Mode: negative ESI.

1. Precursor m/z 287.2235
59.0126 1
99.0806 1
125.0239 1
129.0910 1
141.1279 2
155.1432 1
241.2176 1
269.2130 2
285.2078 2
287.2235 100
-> Neutral losses: H2O to 269.2130, CH2O2 to 241.2176. Formula: undetermined. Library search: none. CE 27.5.

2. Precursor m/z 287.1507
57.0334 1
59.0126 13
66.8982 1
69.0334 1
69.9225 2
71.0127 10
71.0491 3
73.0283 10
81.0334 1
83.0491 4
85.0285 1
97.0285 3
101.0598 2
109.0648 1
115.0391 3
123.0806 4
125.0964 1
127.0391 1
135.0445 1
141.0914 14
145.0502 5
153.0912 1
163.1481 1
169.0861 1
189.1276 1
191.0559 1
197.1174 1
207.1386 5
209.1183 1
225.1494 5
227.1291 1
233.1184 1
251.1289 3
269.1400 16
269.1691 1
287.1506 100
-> Likely the lipid FA 14:2;O4 (C14H24O6, [M-H]-). CE 27.5.

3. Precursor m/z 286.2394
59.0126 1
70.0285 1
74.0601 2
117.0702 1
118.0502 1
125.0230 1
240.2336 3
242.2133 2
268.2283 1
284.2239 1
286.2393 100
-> Neutral losses: H2O to 268.2283, CH2O2 to 240.2336. Formula: undetermined. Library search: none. CE 27.5.

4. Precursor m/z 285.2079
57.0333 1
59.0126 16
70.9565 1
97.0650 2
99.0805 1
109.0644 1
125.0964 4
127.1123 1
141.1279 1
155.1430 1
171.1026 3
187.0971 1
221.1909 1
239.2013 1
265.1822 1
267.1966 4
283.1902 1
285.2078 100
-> Composition C16H29O4-; not identified further. CE 27.5.

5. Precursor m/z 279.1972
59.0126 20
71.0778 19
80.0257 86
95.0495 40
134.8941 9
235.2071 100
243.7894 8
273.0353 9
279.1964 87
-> Ion C17H27O3-, likely [M-H]- of C17H28O3; structure open. CE 27.5.

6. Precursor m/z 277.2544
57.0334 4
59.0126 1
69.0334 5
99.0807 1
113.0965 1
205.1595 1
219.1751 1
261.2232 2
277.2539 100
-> Composition C19H33O-; not identified further. CE 27.5.

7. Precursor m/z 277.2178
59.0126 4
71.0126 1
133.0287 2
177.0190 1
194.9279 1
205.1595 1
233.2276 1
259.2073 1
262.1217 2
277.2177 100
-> Composition C18H29O2-; not identified further. CE 27.5.

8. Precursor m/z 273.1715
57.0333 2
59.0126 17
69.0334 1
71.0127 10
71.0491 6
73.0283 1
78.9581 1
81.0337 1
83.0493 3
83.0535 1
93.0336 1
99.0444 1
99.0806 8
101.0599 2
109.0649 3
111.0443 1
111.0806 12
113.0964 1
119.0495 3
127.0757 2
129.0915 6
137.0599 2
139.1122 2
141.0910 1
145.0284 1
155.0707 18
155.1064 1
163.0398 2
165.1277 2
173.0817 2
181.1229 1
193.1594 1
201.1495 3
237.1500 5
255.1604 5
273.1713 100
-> Neutral losses: H2O to 255.1604, 2 H2O to 237.1500. Formula: undetermined. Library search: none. CE 27.5.

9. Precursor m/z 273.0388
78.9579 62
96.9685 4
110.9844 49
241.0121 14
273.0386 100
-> Ion C7H14O9P-, likely [M-H]- of C7H15O9P; structure open. CE 27.5.

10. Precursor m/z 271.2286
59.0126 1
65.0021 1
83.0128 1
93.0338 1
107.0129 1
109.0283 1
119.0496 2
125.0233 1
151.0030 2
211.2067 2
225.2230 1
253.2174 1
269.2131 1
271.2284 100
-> Composition C16H31O3-; not identified further. CE 27.5.

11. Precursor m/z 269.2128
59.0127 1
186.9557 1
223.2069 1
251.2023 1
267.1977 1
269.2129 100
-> Composition C16H29O3-; not identified further. CE 27.5.

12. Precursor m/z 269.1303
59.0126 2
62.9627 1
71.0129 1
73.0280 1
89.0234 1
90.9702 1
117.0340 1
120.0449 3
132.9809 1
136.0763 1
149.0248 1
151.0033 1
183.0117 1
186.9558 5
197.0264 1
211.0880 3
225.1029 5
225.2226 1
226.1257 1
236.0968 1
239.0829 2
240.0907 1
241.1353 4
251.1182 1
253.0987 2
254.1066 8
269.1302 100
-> Neutral losses: CO to 241.1353, HNCO to 226.1257. Formula: undetermined. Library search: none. CE 27.5.

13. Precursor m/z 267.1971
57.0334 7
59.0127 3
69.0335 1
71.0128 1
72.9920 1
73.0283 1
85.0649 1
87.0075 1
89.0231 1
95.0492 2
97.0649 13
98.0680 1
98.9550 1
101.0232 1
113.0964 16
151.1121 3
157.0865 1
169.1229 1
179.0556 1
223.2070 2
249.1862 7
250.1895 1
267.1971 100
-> Neutral losses: H2O to 249.1862, CO2 to 223.2070. Formula: undetermined. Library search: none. CE 27.5.

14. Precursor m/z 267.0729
50.0690 3
57.0333 4
59.0127 28
65.9977 3
71.0127 30
72.9918 7
73.0284 5
75.0076 11
85.0284 27
87.0077 74
88.0394 7
89.0234 12
92.9397 3
95.0128 3
99.0079 9
101.0235 6
103.0028 8
111.0082 7 C5H3O3-
113.0236 31 C3H3N3O2-•
115.0033 4 C4H3O4-
117.0186 7
129.0188 6 C5H5O4-
131.0458 3
133.0131 4
141.0181 4
147.0290 3
191.0194 8
191.0558 16
193.0349 4
249.0619 4
267.0727 100 C10H11N4O5- (precursor)
-> Tentative composition C10H11N4O5-. The call may need more than this one scan. CE 27.5.
Candidates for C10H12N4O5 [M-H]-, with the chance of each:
Inosine, O=c1nc[nH]c2c1ncn2C1OC(CO)C(O)C1O (0.38)
Allopurinol riboside, OCC1OC(n2ncc3c(O)ncnc32)C(O)C1O (0.03)
other (0.59)

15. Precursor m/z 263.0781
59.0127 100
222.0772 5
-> Tentative formulas, best first: C11H11N4O4- (score 0.14, explains 70%). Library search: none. CE 27.5.

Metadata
Study organism: Solidago canadensis
Acquired on: Q Exactive
Data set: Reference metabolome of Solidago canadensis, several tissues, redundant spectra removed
